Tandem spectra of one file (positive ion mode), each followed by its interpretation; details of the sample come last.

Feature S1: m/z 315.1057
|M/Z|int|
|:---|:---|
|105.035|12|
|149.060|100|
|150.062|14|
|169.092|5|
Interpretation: Unassigned. Eluted at 77 s.

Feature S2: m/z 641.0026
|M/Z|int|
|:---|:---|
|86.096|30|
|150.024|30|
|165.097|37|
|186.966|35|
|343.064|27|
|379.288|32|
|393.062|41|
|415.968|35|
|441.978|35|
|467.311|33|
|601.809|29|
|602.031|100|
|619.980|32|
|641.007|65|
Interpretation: Low-mass fragments fit 86.096 C5H12N+. Possible markers: 86.096 (leucine or isoleucine immonium). Eluted at 230 s.

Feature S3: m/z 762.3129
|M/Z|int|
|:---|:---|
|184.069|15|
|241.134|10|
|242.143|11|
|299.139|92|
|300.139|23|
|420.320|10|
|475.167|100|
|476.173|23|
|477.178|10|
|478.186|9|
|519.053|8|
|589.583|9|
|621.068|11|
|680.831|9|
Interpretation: Ion formula probably C39H45N4O12+. The selected precursor is its M+1 isotope peak. Estimated probability 0.68. Eluted at 307 s.

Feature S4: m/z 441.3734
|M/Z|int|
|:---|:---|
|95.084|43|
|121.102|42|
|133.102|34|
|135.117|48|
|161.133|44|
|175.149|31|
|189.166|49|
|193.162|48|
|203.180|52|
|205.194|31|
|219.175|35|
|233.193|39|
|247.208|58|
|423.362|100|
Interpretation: Neutral losses: H2O to 423.362. Low-mass fragments fit 161.133 C12H17+, 135.117 C10H15+, 133.102 C10H13+, 121.102 C9H13+. Eluted at 320 s.

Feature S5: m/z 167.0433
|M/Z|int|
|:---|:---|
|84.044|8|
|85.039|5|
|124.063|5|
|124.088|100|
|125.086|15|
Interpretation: Low-mass fragments fit 85.039 C3H5N2O+, 84.044 C4H6NO+. Eluted at 550 s.

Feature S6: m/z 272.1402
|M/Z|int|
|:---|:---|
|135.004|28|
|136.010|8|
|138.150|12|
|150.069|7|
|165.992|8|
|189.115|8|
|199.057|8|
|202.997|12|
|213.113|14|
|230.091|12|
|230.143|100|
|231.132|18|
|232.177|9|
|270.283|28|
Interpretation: Formula candidates: C15H18N3O2+ (35% of fragment height). Eluted at 591 s.

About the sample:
Organism: Homo sapiens
Mass spectrometer: impact
Study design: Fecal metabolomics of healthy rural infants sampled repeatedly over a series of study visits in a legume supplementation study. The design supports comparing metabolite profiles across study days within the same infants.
Sample metadata: extract: ethanol-water (9:1); material: feces; method: C18 reverse phase, ESI positive, Maxis Impact HD; clinical group: healthy; time: day 24
Study: Malawi Legume Study
